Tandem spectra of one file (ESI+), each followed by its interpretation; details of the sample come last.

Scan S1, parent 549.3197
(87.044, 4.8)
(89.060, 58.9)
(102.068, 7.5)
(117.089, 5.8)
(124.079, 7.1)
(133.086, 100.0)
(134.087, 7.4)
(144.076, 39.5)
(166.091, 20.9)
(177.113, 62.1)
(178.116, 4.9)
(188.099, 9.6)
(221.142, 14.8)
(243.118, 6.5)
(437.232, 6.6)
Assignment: No formula scored well. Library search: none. Retention 3.9 min.

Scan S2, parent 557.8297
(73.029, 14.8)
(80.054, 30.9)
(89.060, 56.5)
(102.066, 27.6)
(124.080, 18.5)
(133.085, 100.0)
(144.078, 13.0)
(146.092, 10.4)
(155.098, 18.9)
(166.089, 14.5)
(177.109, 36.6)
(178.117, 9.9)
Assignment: Low-mass fragments fit 89.060 C4H9O2+. No formula scored well. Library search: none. Retention 3.9 min.

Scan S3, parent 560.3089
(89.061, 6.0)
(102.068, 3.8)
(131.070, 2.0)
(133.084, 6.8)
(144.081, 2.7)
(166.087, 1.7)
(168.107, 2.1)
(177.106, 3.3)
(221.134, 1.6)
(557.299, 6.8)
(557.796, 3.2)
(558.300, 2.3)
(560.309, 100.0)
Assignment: No formula scored well. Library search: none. Retention 3.9 min.

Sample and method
Organism or sample type: Homo sapiens
MS platform: impact
This injection: material: intestinal biopsy; clinical group: inflammatory bowel disease
